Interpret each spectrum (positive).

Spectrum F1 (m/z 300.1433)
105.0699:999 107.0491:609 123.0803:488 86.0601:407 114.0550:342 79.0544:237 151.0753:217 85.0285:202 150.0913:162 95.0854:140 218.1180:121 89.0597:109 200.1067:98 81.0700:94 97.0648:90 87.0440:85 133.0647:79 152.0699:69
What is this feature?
Ion C14H22NO6+, likely [M+H]+ of C14H21NO6; structure open. (p = 0.84). Elutes at 2.2 min.

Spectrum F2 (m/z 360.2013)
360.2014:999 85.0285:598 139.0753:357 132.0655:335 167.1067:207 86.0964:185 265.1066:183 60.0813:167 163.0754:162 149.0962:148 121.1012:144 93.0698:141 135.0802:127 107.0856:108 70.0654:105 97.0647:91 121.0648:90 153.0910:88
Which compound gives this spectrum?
Tentatively the lipid CAR 10:2;O3 (C17H29NO7, [M+H]+). (p = 0.68). Elutes at 2.3 min.

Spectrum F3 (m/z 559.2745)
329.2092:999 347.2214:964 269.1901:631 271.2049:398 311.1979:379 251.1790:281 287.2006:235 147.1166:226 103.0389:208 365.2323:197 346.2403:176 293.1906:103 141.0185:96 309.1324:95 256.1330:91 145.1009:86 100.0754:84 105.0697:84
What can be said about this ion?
Fragments: 347.2214 C21H31O4+, 269.1901 C19H25O+. Ion C27H43O12+, likely [M+H]+ of C27H42O12; structure open. (p = 0.89). Elutes at 3.1 min.

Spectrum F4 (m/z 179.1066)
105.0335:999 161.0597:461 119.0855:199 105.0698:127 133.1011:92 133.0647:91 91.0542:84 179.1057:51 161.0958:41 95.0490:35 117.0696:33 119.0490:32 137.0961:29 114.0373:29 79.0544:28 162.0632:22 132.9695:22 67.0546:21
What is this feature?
Losses from the precursor: C2H4O2 to 119.0855. Ion C11H15O2+, likely [M+H]+ of C11H14O2; structure open. (p = 0.77). Elutes at 3.2 min.

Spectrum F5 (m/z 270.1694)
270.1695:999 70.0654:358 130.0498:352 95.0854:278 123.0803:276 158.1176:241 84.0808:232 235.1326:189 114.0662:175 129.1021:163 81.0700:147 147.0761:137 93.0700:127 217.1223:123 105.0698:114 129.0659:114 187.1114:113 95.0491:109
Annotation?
Losses from the precursor: H2O + NH3 to 235.1326. Best ion formula, uncertain: C14H24NO4+. (p = 0.82). Elutes at 2.8 min.

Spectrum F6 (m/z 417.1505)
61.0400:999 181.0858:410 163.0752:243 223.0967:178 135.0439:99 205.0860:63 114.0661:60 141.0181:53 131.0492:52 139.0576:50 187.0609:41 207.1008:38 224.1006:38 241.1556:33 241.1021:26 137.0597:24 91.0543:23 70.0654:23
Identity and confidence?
Tentative formulas, best first: C17H25N2O10+ (score 0.57, explains 92%); C18H29N2O5S2+ (score 0.10, explains 93%). If right, neutral C17H24N2O10, [M+H]+. If C17H25N2O10+: peaks explained: 181.0858 C10H13O3+, 163.0752 C10H11O2+. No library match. Elutes at 2.3 min.

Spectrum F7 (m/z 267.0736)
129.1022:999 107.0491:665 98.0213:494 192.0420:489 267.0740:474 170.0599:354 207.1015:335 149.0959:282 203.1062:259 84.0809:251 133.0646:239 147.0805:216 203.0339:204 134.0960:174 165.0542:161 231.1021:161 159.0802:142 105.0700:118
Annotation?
Losses from the precursor: C2H5NO2 to 192.0420. Ion C13H12N2NaO3+, likely [M+Na]+ of C13H12N2O3; structure open. (p = 0.89). Elutes at 3.2 min.
Structure candidates for C13H12N2O3 [M+Na]+, most likely first: Indolyl-3-acryloylglycine, O=C(O)CNC(=O)C=Cc1c[nH]c2ccccc12 (0.18); 2-[3-(1H-indol-2-yl)prop-2-enoylamino]acetic acid, O=C(O)CNC(=O)C=Cc1cc2ccccc2[nH]1 (0.18); not listed (0.64)

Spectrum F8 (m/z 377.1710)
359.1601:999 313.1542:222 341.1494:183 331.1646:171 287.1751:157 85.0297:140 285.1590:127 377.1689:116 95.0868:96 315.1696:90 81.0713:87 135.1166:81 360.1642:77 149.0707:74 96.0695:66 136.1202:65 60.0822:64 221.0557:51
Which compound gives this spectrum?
Losses from the precursor: H2O to 359.1601, 2 H2O to 341.1494, CH2O2 + H2O to 313.1542. Ion C19H25N2O6+, likely [M+H]+ of C19H24N2O6; structure open. (p = 0.82). Elutes at 3.4 min.

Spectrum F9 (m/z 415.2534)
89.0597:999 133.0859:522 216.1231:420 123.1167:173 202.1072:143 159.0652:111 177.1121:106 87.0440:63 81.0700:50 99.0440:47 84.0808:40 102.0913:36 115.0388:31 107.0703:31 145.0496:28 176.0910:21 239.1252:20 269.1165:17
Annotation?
Likely Nonaethylene glycol, OCCOCCOCCOCCOCCOCCOCCOCCOCCO (C18H38O10, [M+H]+). Class: Organooxygen compounds. (p = 0.86). Elutes at 2.6 min.
Structure candidates for C18H38O10 [M+H]+, most likely first: Nonaethylene glycol, OCCOCCOCCOCCOCCOCCOCCOCCOCCO (0.86); not listed (0.14)

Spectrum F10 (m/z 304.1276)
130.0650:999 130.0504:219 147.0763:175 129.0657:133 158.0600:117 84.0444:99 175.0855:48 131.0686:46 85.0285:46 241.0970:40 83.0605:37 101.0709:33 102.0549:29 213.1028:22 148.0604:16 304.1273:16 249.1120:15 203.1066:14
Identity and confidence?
Likely indol-3-ylacetylglutamine, NC(=O)CCC(NC(=O)Cc1c[nH]c2ccccc12)C(=O)O (C15H17N3O4, [M+H]+). Class: Carboxylic acids and derivatives. (p = 0.72). Elutes at 2.3 min.
Structure candidates for C15H17N3O4 [M+H]+, most likely first: indol-3-ylacetylglutamine, NC(=O)CCC(NC(=O)Cc1c[nH]c2ccccc12)C(=O)O (0.72); not listed (0.28)

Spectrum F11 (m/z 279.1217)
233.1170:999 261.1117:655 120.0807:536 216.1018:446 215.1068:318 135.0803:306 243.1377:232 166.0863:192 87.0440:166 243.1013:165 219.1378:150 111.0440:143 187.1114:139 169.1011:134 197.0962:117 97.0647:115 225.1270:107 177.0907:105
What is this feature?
Losses from the precursor: H2O to 261.1117, 2 H2O to 243.1013, CH2O2 to 233.1170, CH2O2 + H2O to 215.1068. Small ions: 169.1011 C13H13+, 135.0803 C9H11O+, 120.0807 C8H10N+, 111.0440 C6H7O2+, 97.0647 C6H9O+, 87.0440 C4H7O2+. Commonly read as 120.0807 (phenylalanine immonium), though other structures fit. Formula: undetermined. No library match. Elutes at 2.9 min.

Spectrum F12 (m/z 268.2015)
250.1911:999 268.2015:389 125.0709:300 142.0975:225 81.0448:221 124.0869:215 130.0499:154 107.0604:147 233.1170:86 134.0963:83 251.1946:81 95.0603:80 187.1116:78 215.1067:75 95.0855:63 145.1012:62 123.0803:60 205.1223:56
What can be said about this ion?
Losses from the precursor: H2O to 250.1911. Small ions: 142.0975 C6H12N3O+, 134.0963 C9H12N+, 125.0709 C6H9N2O+, 124.0869 C6H10N3+, 107.0604 C6H7N2+, 95.0855 C7H11+, 95.0603 C5H7N2+, 81.0448 C4H5N2+. Tentative formulas, best first: C14H26N3O2+ (score 0.90, explains 65%). If right, neutral C14H25N3O2, [M+H]+. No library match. Elutes at 3.0 min.

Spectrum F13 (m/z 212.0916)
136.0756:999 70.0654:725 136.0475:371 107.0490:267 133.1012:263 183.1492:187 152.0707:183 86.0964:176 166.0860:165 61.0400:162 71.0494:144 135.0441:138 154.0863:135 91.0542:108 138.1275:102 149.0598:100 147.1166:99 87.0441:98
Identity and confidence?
Losses from the precursor: CH2O2 to 166.0860, C2H4O2 to 152.0707. Main product ions: 136.0756 C8H10NO+, 107.0490 C7H7O+, 70.0654 C4H8N+. Ion C10H14NO4+, likely [M+H]+ of C10H13NO4; structure open. (p = 0.74). Elutes at 2.4 min.
Structure candidates for C10H13NO4 [M+H]+, most likely first: methyl 3-hydroxytyrosinate, COC(=O)C(N)Cc1ccc(O)c(O)c1 (0.17); 2-(hydroxymethylamino)-3-(4-hydroxyphenyl)propanoic acid, O=C(O)C(Cc1ccc(O)cc1)NCO (0.03); not listed (0.80)

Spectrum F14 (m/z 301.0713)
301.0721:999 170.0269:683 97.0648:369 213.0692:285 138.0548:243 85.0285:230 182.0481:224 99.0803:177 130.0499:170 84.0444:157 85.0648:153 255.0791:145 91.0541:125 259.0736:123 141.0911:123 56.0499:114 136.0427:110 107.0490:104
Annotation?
Small ions: 138.0548 C7H8NO2+, 130.0499 C5H8NO3+, 99.0803 C6H11O+, 97.0648 C6H9O+, 91.0541 C7H7+, 85.0648 C5H9O+, 85.0285 C4H5O2+, 84.0444 C4H6NO+. Commonly read as 91.0541 (benzyl or tropylium), 84.0444 (glutamate or glutamine fragment), though other structures fit. Formula: undetermined. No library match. Elutes at 2.3 min.

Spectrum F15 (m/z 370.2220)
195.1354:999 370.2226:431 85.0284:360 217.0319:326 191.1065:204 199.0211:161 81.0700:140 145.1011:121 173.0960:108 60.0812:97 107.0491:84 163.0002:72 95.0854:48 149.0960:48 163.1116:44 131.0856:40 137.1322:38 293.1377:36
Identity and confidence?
The ion is C19H32NO6+. Some main peaks are unassigned, so the spectrum may be mixed. Elutes at 3.4 min.

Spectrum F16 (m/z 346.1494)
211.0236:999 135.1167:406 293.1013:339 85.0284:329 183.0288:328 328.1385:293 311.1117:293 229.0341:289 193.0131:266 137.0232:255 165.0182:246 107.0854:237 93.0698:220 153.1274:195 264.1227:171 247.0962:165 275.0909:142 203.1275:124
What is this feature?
Losses from the precursor: H2O to 328.1385, H2O + NH3 to 311.1117. Best ion formula, uncertain: C15H24NO8+. (p = 0.83). Elutes at 3.1 min.

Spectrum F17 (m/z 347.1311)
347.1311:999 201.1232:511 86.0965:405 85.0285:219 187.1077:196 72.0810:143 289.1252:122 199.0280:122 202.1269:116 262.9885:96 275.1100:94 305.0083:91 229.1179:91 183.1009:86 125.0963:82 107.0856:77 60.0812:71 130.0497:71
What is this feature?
Small ions: 130.0497 C5H8NO3+, 125.0963 C8H13O+, 107.0856 C8H11+, 86.0965 C5H12N+, 85.0285 C4H5O2+, 72.0810 C4H10N+, 60.0812 C3H10N+. Commonly read as 86.0965 (leucine or isoleucine immonium), 85.0285 (the acylcarnitine marker), though other structures fit. Formula: undetermined. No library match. Elutes at 2.2 min.

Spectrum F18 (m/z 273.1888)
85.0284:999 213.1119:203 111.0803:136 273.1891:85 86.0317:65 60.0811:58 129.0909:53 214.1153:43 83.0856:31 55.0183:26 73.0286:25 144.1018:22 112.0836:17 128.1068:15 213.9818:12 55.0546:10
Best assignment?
Best ion formula, uncertain: C14H26NO4+. What was isolated is the M+1 isotope of that ion. (p = 0.68). Elutes at 2.8 min.

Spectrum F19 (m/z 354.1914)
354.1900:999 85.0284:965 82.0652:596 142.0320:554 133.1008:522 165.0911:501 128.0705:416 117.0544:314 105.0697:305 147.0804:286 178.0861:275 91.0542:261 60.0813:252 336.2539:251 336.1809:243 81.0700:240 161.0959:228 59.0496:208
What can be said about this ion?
Losses from the precursor: H2O to 336.1809. Best ion formula, uncertain: C18H28NO6+. (p = 0.59). Elutes at 3.1 min.

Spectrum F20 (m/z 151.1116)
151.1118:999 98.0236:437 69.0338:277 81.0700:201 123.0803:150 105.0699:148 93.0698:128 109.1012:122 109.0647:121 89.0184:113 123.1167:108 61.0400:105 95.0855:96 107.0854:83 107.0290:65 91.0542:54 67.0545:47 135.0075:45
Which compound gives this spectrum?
Losses from the precursor: C2H4 to 123.0803, C2H2O to 109.1012, C3H6 to 109.0647, C2H6O to 105.0699. Peaks explained: 123.0803 C8H11O+, 109.1012 C8H13+, 105.0699 C8H9+, 93.0698 C7H9+, 81.0700 C6H9+, 69.0338 C4H5O+. The ion is C10H15O+. Possibly formed in the source. (p = 1.00). Elutes at 2.3 min.

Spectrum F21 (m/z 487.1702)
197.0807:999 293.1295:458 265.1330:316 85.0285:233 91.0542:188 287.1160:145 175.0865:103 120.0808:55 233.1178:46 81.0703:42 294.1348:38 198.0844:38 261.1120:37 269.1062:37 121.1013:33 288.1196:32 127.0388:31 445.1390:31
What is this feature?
Best ion formula, uncertain: C24H27N2O9+. (p = 0.71). Elutes at 3.3 min.

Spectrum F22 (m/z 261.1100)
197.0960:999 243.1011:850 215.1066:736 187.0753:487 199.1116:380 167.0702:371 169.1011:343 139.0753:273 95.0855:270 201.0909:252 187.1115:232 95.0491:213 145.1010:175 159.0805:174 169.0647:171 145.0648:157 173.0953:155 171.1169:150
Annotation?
Best ion formula, uncertain: C15H17O4+. (p = 0.79). Elutes at 3.1 min.

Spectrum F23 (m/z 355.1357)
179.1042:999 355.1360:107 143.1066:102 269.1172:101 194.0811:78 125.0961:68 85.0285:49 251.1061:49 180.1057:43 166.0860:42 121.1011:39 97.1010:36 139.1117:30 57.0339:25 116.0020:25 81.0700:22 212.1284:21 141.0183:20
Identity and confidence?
Losses from the precursor: C6H8O6 to 179.1042. Best ion formula, uncertain: C15H24NaO8+. This ion alone may not settle the call. (p = 0.61). Elutes at 2.6 min.

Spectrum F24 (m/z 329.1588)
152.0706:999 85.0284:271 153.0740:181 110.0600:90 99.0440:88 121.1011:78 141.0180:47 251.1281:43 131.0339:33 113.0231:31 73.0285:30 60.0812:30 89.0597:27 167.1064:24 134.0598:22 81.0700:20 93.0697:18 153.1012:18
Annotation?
The ion is C16H25O7+. This scan alone may not settle the call. Some main peaks are unassigned, so the spectrum may be mixed. Elutes at 2.2 min.

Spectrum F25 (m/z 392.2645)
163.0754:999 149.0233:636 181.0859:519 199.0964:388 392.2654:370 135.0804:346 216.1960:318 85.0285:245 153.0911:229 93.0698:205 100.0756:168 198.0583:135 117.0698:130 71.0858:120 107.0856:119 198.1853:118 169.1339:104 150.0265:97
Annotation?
Small ions: 169.1339 C9H17N2O+, 135.0804 C9H11O+, 117.0698 C9H9+, 107.0856 C8H11+, 100.0756 C5H10NO+, 93.0698 C7H9+, 85.0285 C4H5O2+, 71.0858 C5H11+. Formula: undetermined. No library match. Elutes at 2.8 min.

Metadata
Species: Homo sapiens
Instrument: Q Exactive
This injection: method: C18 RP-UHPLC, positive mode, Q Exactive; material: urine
Dataset: IIN - Seed Urine Data
